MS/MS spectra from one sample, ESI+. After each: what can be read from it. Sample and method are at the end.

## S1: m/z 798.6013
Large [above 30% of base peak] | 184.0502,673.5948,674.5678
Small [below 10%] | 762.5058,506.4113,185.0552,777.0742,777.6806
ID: Ion formula probably C45H85NO8P+. tR 20.2 min.
Annotated peaks: 674.5678 C42H77NO3P+

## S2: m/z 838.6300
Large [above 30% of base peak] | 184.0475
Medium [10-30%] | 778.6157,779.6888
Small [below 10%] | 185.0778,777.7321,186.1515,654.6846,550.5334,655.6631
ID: Ion formula probably C48H89NO8P+. A better scan would help confirm this. Some main peaks are unassigned, so the spectrum may be mixed. tR 21.4 min.

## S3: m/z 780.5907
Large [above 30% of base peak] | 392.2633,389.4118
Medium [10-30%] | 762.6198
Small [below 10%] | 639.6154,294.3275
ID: Ion formula probably C45H83NO7P+. (p = 0.72). tR 22.7 min.

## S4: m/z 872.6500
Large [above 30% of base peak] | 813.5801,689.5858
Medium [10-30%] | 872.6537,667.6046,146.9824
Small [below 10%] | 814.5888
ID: Likely formula C50H92NO7P ([M+Na]+, ion C50H92NNaO7P+). Class: Glycerophospholipids. (p = 0.97). tR 22.9 min.
Annotated peaks: 146.9824 C2H5NaO4P+ | 667.6046 C45H79O3+ | 813.5801 C47H83NaO7P+ | 872.6537 C50H92NNaO7P+ (precursor)

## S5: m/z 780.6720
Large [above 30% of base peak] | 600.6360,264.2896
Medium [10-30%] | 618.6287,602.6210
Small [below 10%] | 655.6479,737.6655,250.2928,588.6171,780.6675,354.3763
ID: The ion is C47H90NO7+. A better scan would help confirm this. tR 24.0 min.

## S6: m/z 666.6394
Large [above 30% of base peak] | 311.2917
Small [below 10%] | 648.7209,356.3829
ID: Ion formula probably C42H84NO4+. tR 25.2 min.

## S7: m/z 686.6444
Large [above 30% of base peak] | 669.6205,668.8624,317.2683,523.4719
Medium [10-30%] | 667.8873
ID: Likely formula C45H80O3 ([M+NH4]+, ion C45H84NO3+). tR 25.8 min.

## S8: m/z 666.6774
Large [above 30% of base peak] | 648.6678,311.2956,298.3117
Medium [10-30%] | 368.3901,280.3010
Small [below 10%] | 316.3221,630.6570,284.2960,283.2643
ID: Tentatively the lipid Cer 43:0;O2 (C43H87NO3, [M+H]+). (p = 0.67). tR 25.8 min.
Annotated peaks: 280.3010 C19H38N+ | 298.3117 C19H40NO+ | 311.2956 C20H39O2+ | 316.3221 C19H42NO2+ | 368.3901 C24H50NO+ | 630.6570 C43H84NO+ | 648.6678 C43H86NO2+

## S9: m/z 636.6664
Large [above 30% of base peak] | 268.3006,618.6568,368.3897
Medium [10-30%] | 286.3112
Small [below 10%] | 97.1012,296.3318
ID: [M+H]+ of C42H85NO2; a weak lead is N-[(2S,3R)-3-hydroxyoctadecan-2-yl]tetracosanamide, CCCCCCCCCCCCCCCCCCCCCCCC(=O)NC(C)C(O)CCCCCCCCCCCCCCC or something close to it. (p = 0.53). tR 26.0 min.
Ranked candidates for C42H85NO2 [M+H]+: N-[(2S,3R)-3-hydroxyoctadecan-2-yl]tetracosanamide, CCCCCCCCCCCCCCCCCCCCCCCC(=O)NC(C)C(O)CCCCCCCCCCCCCCC: 0.53 | N-(1-hydroxyoctadecan-2-yl)tetracosanamide, CCCCCCCCCCCCCCCCCCCCCCCC(=O)NC(CO)CCCCCCCCCCCCCCCC: 0.05 | something else: 0.42
Annotated peaks: 268.3006 C18H38N+ | 286.3112 C18H40NO+ | 368.3897 C24H50NO+ | 618.6568 C42H84NO+

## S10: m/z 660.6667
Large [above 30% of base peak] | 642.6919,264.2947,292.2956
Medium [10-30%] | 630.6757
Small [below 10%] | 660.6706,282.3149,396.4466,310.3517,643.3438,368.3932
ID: Ion formula probably C44H86NO2+. Some main peaks are unassigned, so the spectrum may be mixed. tR 26.0 min.

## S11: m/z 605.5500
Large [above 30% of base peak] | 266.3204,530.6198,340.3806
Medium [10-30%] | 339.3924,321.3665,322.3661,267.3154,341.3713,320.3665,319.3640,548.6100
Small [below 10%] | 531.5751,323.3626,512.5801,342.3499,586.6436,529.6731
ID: The ion is C39H73O4+. A better scan would help confirm this. tR 28.3 min.

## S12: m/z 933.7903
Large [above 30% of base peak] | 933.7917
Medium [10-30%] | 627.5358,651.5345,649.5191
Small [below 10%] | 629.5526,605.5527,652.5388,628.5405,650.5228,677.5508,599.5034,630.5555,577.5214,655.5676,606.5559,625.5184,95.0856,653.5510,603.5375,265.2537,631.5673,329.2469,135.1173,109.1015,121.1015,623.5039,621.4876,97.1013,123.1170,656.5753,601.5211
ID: Ion formula probably C59H106NaO6+. tR 28.4 min.
Annotated peaks: 95.0856 C7H11+ | 97.1013 C7H13+ | 109.1015 C8H13+ | 121.1015 C9H13+ | 123.1170 C9H15+ | 135.1173 C10H15+ | 265.2537 C18H33O+ | 577.5214 C37H69O4+ | 601.5211 C39H69O4+ | 603.5375 C39H71O4+ | 605.5527 C39H73O4+ | 621.4876 C39H66NaO4+ | 629.5526 C41H73O4+ | 649.5191 C41H70NaO4+ | 677.5508 C43H74NaO4+ | 933.7917 C59H106NaO6+ (precursor)

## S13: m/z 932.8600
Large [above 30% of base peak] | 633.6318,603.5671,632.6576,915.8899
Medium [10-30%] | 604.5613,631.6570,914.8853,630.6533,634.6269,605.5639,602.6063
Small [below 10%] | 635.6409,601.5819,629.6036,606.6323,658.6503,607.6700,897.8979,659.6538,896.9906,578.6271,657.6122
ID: Ion formula probably C59H112NO6+. What was isolated is the M+2 isotope of that ion. tR 28.8 min.

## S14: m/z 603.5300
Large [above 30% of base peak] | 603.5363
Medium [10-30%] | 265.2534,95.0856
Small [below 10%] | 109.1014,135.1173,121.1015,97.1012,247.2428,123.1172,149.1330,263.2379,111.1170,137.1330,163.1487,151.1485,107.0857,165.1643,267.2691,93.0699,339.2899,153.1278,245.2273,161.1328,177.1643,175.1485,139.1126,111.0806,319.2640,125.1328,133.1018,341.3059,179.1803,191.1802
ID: Small ions: 165.1643 C12H21+, 163.1487 C12H19+, 161.1328 C12H17+, 153.1278 C10H17O+, 151.1485 C11H19+, 149.1330 C11H17+, 139.1126 C9H15O+, 137.1330 C10H17+, 135.1173 C10H15+, 125.1328 C9H17+, 123.1172 C9H15+, 121.1015 C9H13+, 111.1170 C8H15+, 111.0806 C7H11O+, 109.1014 C8H13+, 107.0857 C8H11+, 97.1012 C7H13+, 95.0856 C7H11+, 93.0699 C7H9+. Ranked ion formulas (unconfirmed): C34H71N2O6+ (97% of fragment height). tR 28.9 min.

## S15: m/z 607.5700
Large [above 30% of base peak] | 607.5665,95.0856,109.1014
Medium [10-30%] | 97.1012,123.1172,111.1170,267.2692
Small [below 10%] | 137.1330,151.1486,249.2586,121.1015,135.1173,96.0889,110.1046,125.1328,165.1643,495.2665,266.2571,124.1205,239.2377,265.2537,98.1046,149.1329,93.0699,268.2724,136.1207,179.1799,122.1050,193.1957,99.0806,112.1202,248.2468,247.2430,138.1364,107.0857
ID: The ion is C39H75O4+. (p = 1.00). tR 29.5 min.
Annotated peaks: 95.0856 C7H11+ | 97.1012 C7H13+ | 109.1014 C8H13+ | 111.1170 C8H15+ | 121.1015 C9H13+ | 123.1172 C9H15+ | 125.1328 C9H17+ | 135.1173 C10H15+ | 137.1330 C10H17+ | 151.1486 C11H19+ | 165.1643 C12H21+ | 239.2377 C16H31O+ | 249.2586 C18H33+ | 265.2537 C18H33O+ | 267.2692 C18H35O+ | 607.5665 C39H75O4+ (precursor)

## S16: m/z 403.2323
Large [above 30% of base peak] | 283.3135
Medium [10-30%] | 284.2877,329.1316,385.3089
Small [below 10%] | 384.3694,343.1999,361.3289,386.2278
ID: Ion formula probably C20H35O8+. A better scan would help confirm this. Some main peaks are unassigned, so the spectrum may be mixed. tR 29.8 min.

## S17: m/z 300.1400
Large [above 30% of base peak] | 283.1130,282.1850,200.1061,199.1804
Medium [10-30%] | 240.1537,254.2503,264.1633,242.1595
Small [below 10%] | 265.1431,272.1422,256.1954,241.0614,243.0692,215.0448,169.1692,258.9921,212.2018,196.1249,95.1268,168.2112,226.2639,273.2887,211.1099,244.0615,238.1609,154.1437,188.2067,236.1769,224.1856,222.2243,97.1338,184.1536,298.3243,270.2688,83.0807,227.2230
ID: Losses from the precursor: NH3 to 283.1130, HCl to 264.1633. tR 29.8 min.

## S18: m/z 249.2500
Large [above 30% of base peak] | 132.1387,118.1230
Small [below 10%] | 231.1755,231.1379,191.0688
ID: Not annotated. tR 33.2 min.

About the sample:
Sample origin: Homo sapiens
Mass spectrometer: LTQ Velos ETD
Method: LC-MS/MS lipidomics positive mode
Material: blood plasma
Clinical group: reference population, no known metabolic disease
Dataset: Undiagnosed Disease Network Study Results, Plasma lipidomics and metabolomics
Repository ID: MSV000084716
